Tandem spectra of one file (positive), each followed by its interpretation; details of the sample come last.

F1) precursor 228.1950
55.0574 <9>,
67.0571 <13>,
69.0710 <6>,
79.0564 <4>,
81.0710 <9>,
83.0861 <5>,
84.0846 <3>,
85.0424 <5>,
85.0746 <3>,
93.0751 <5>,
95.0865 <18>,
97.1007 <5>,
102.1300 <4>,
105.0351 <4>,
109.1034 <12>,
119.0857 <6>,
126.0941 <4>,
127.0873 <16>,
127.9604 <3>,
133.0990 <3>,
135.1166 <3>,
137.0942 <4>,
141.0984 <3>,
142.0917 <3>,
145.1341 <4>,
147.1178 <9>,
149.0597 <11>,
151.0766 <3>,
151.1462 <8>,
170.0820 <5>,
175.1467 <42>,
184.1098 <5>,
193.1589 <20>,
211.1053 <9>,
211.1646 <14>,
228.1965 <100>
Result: Losses from the precursor: H2O + NH3 to 193.1589. By mass alone: 97.1007 C7H13+, 95.0865 C7H11+, 83.0861 C6H11+, 81.0710 C6H9+, 69.0710 C5H9+. tR 0.1 min.

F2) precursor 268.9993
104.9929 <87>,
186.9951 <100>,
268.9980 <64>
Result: Likely salt cluster ion: C6H9O6Na4+. (p = 0.97). tR 0.4 min.

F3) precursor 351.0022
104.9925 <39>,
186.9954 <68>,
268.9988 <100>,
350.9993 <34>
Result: Likely salt cluster ion: C8H12O8Na5+. (p = 0.88). tR 0.4 min.

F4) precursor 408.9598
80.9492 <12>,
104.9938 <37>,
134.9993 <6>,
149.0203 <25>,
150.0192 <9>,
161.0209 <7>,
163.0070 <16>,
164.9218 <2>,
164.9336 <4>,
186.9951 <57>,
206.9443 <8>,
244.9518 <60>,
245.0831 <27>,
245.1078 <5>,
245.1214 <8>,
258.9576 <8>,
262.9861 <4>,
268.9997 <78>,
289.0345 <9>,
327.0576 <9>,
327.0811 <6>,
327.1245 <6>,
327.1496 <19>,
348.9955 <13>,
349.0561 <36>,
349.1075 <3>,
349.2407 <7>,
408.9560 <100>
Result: Likely inorganic or metal-containing ion. A better scan would help confirm this. (p = 0.75). tR 0.4 min.

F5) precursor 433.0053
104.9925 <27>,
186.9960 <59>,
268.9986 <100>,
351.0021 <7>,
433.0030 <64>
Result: Likely salt cluster ion: C10H15O10Na6+. (p = 0.83). tR 0.4 min.

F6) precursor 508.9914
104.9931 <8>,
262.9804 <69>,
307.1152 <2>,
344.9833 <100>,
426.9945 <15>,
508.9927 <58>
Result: Likely inorganic or metal-containing ion. (p = 0.80). tR 0.4 min.

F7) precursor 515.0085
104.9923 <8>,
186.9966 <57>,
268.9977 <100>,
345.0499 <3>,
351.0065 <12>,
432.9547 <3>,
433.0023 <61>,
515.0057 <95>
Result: Likely salt cluster ion: C12H18O12Na7+. (p = 0.92). tR 0.4 min.

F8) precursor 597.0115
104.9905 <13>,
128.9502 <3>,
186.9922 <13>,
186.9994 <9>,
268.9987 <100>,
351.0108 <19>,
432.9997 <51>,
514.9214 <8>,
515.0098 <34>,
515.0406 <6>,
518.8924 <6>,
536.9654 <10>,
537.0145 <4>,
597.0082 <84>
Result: Likely salt cluster ion: C14H21O14Na8+. (p = 0.87). tR 0.4 min.

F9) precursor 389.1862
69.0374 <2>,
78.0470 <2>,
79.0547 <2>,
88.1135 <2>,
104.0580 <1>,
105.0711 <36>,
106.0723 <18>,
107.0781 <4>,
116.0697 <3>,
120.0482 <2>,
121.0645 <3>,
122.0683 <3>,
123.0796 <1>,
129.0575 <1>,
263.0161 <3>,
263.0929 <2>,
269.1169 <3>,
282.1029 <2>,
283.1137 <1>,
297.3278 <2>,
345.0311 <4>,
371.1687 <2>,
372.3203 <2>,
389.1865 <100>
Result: Tentative composition C22H27O6+. The selected precursor is its M+2 isotope peak. (p = 0.75). tR 0.5 min.

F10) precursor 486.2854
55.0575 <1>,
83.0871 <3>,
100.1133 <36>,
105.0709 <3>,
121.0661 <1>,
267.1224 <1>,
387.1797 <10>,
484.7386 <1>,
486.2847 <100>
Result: By mass alone: 105.0709 C8H9+, 100.1133 C6H14N+. Tentative formulas, best first: C28H40NO6+ 0.39. tR 0.5 min.

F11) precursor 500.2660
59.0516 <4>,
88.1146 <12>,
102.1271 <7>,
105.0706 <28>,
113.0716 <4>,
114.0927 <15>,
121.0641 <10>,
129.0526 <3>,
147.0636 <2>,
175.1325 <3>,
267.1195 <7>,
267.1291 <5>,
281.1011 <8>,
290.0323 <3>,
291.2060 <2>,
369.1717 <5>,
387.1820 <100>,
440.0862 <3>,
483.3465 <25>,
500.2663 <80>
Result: By mass alone: 114.0927 C6H12NO+, 105.0706 C8H9+, 102.1271 C6H16N+. tR 0.5 min.

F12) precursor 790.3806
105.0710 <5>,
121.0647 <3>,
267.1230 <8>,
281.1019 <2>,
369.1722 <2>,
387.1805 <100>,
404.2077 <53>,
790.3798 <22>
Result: Ion C44H56NO12+, likely [2M+NH4]+ of C22H26O6; structure open. Another ion of the same compound would help confirm this. (p = 0.77). tR 0.5 min.
Fragment ions: m/z 105.0710 C8H9+ | m/z 267.1230 C14H19O5+ | m/z 387.1805 C22H27O6+ | m/z 404.2077 C22H30NO6+ | m/z 790.3798 precursor

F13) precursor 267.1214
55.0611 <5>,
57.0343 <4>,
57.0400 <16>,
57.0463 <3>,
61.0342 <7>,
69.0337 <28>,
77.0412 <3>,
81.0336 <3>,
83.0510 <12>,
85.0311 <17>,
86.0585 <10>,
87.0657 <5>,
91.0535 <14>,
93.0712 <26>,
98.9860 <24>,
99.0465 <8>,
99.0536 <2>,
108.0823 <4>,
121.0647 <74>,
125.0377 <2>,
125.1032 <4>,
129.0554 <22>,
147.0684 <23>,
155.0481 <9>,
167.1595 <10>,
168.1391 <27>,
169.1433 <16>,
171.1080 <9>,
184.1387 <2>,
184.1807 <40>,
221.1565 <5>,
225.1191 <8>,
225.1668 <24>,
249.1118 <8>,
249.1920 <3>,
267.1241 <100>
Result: Tentative composition C14H19O5+. tR 0.5 min.

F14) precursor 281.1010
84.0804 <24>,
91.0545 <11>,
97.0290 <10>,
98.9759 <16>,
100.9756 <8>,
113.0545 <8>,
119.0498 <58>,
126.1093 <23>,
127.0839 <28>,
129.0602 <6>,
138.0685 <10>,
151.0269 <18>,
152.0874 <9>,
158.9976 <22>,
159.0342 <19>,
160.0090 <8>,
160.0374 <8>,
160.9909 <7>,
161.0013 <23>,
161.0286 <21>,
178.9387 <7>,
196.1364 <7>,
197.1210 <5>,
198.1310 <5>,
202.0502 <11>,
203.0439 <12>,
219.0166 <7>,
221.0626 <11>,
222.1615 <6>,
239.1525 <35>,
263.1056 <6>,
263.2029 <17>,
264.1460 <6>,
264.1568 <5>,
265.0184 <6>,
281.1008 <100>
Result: Losses from the precursor: C6H10O5 to 119.0498. By mass alone: 97.0290 C5H5O2+, 91.0545 C7H7+, 84.0804 C5H10N+. Possible markers: 91.0545 (benzyl or tropylium), 84.0804 (lysine or pipecolate immonium). tR 0.5 min.

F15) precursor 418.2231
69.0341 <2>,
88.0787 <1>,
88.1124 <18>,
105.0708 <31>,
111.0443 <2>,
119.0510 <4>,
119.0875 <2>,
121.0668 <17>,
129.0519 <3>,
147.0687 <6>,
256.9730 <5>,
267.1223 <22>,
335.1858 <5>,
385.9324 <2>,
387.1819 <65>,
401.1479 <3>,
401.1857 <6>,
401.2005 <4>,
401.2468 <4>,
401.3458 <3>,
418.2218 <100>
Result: Tentative composition C23H32NO6+. The call may need more than this one scan. (p = 0.71). tR 0.5 min.
Fragment ions: m/z 105.0708 C8H9+ | m/z 267.1223 C14H19O5+ loss of C9H13NO | m/z 335.1858 C19H27O5+ loss of C4H5NO | m/z 387.1819 C22H27O6+ loss of CH5N | m/z 418.2218 precursor

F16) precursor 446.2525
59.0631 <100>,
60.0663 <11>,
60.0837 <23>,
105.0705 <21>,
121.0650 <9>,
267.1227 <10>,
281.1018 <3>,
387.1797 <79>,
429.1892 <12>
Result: Losses from the precursor: C3H9N to 387.1797. By mass alone: 105.0705 C8H9+. tR 0.5 min.

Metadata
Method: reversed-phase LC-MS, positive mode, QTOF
Run type: standard
Material: lipid standards
Dataset: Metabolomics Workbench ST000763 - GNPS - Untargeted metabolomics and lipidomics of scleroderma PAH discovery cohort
